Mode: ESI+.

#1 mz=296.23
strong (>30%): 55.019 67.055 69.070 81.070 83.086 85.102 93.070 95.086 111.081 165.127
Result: Likely formula C18H30O3 ([M+H]+, ion C18H31O3+). What was isolated is the M+1 isotope of that ion. (p = 0.73). tR 5.0 min.

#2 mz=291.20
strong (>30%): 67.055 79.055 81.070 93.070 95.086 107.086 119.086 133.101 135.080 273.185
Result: Small ions: 81.070 C6H9+, 79.055 C6H7+, 67.055 C5H7+. No formula scored well. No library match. tR 5.2 min.

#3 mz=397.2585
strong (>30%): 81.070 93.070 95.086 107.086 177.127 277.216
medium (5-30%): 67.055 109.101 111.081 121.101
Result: Small ions: 109.101 C8H13+, 107.086 C8H11+, 95.086 C7H11+, 93.070 C7H9+, 81.070 C6H9+, 67.055 C5H7+. No formula scored well. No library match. tR 5.3 min.

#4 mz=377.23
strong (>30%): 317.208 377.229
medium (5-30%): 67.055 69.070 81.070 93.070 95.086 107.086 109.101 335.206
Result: Small ions: 109.101 C8H13+, 107.086 C8H11+, 95.086 C7H11+, 93.070 C7H9+, 81.070 C6H9+, 69.070 C5H9+, 67.055 C5H7+. No formula scored well. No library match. tR 5.1 min.

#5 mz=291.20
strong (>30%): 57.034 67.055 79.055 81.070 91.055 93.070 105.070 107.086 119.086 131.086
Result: Small ions: 91.055 C7H7+, 81.070 C6H9+, 79.055 C6H7+, 67.055 C5H7+, 57.034 C3H5O+. Often a marker: 91.055 (benzyl or tropylium); isomers are possible. No formula scored well. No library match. tR 5.3 min.

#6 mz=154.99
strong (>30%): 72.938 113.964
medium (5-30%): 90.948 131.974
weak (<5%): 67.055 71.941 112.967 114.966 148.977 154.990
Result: Likely inorganic or metal-containing ion. (p = 0.80). tR 5.2 min.

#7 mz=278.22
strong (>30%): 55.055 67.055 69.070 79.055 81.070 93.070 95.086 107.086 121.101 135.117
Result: Ion formula probably C18H29O2+. What was isolated is the M+1 isotope of that ion. (p = 0.80). tR 5.0 min.

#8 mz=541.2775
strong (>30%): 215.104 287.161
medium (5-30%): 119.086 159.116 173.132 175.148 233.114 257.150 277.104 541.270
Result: Small ions: 173.132 C13H17+, 159.116 C12H15+, 119.086 C9H11+. No formula scored well. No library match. tR 5.3 min.

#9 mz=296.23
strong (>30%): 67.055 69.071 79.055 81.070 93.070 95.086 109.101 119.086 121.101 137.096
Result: Tentatively the lipid FA 18:3;O (C18H30O3, [M+H]+). What was isolated is the M+1 isotope of that ion. (p = 0.51). tR 5.2 min.

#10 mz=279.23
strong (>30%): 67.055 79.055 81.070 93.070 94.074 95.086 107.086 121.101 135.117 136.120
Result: Small ions: 79.055 C6H7+, 67.055 C5H7+. No formula scored well. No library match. tR 5.3 min.

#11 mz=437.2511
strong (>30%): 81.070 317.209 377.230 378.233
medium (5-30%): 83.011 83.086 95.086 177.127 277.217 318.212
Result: Small ions: 95.086 C7H11+, 83.086 C6H11+, 81.070 C6H9+. No formula scored well. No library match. tR 5.0 min.

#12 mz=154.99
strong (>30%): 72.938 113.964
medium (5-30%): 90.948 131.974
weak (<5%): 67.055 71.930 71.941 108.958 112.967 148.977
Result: Likely inorganic or metal-containing ion. (p = 0.80). tR 5.3 min.

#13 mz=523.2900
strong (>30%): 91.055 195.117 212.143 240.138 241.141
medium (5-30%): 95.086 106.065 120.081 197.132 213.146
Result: Small ions: 120.081 C8H10N+, 106.065 C7H8N+, 95.086 C7H11+, 91.055 C7H7+. Often a marker: 120.081 (phenylalanine immonium), 91.055 (benzyl or tropylium); isomers are possible. No formula scored well. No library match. tR 5.3 min.

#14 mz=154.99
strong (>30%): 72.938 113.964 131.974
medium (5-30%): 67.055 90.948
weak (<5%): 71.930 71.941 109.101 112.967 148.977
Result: Likely inorganic or metal-containing ion. (p = 0.80). tR 5.2 min.

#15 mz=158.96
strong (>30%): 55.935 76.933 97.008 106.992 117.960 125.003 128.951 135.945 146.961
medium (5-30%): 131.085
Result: Reads as calcium adduct ion (CaC4H2NO2Na+). (p = 0.69). tR 5.0 min.

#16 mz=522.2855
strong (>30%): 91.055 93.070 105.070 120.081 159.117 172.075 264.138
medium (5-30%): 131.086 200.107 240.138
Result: Small ions: 159.117 C12H15+, 131.086 C10H11+, 120.081 C8H10N+, 105.070 C8H9+, 93.070 C7H9+, 91.055 C7H7+. Often a marker: 120.081 (phenylalanine immonium), 91.055 (benzyl or tropylium); isomers are possible. No formula scored well. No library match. tR 5.2 min.

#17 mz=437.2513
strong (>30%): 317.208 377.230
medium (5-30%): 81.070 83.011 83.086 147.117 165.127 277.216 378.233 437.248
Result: Small ions: 83.086 C6H11+, 81.070 C6H9+. No formula scored well. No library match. tR 5.0 min.

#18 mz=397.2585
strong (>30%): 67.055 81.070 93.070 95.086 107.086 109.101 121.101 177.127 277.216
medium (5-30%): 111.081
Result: Small ions: 111.081 C7H11O+, 109.101 C8H13+, 107.086 C8H11+, 95.086 C7H11+, 93.070 C7H9+, 81.070 C6H9+, 67.055 C5H7+. No formula scored well. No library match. tR 5.1 min.

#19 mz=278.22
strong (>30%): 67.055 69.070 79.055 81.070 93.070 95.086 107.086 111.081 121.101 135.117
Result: Ion formula C18H29O2+; adduct and structure open. Likely class: Fatty Acyls. What was isolated is the M+1 isotope of that ion. (p = 0.93). tR 5.2 min.

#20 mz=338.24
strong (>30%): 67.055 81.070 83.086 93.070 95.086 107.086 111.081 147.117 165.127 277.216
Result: Small ions: 107.086 C8H11+, 95.086 C7H11+, 93.070 C7H9+, 83.086 C6H11+, 81.070 C6H9+, 67.055 C5H7+. No formula scored well. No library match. tR 5.0 min.

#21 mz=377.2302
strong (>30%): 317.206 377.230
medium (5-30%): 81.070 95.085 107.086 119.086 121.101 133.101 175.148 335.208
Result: Small ions: 119.086 C9H11+, 107.086 C8H11+, 95.085 C7H11+, 81.070 C6H9+. No formula scored well. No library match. tR 5.2 min.

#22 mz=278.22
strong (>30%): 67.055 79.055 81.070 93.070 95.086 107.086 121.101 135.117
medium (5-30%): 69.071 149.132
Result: Ion formula C18H29O2+; adduct and structure open. What was isolated is the M+1 isotope of that ion. (p = 0.94). tR 5.2 min.

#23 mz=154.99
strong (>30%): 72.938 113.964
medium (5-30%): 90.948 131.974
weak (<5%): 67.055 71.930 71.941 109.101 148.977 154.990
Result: Likely inorganic or metal-containing ion. (p = 0.80). tR 5.1 min.

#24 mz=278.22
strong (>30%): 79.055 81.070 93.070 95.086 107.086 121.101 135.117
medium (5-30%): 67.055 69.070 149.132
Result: Ion formula C18H29O2+; adduct and structure open. Likely class: Fatty Acyls. What was isolated is the M+1 isotope of that ion. (p = 0.96). tR 5.3 min.

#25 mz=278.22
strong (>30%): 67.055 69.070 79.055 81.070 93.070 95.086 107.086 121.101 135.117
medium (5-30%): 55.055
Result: Ion formula probably C18H29O2+. What was isolated is the M+1 isotope of that ion. (p = 0.85). tR 5.1 min.

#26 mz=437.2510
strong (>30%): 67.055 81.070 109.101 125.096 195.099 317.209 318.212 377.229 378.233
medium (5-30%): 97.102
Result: Small ions: 109.101 C8H13+, 97.102 C7H13+, 81.070 C6H9+, 67.055 C5H7+. No formula scored well. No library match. tR 5.1 min.

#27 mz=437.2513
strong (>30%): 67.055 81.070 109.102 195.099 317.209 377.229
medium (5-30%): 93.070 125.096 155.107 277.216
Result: Small ions: 125.096 C8H13O+, 109.102 C8H13+, 93.070 C7H9+, 81.070 C6H9+, 67.055 C5H7+. No formula scored well. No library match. tR 5.1 min.

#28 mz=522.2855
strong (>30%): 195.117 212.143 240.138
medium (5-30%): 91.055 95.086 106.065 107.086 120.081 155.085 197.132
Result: Small ions: 155.085 C12H11+, 120.081 C8H10N+, 107.086 C8H11+, 106.065 C7H8N+, 95.086 C7H11+, 91.055 C7H7+. Often a marker: 120.081 (phenylalanine immonium), 91.055 (benzyl or tropylium); isomers are possible. No formula scored well. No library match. tR 5.2 min.

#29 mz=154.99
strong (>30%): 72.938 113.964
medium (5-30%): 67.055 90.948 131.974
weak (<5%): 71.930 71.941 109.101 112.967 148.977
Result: Likely inorganic or metal-containing ion. (p = 0.80). tR 5.1 min.

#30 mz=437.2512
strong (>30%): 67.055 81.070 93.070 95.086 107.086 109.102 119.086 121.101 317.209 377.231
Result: Small ions: 119.086 C9H11+, 109.102 C8H13+, 107.086 C8H11+, 95.086 C7H11+, 93.070 C7H9+, 81.070 C6H9+, 67.055 C5H7+. No formula scored well. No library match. tR 5.3 min.

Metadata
Source: Euphorbiaceae
MS platform: Q-Exactive Plus
Preparation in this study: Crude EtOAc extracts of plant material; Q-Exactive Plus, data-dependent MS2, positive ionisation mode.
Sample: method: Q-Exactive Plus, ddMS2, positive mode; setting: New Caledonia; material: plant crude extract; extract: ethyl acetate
Data set: New Caledonian Euphorbiaceae part1
Keywords: euphorbiaceae, new-caledonia
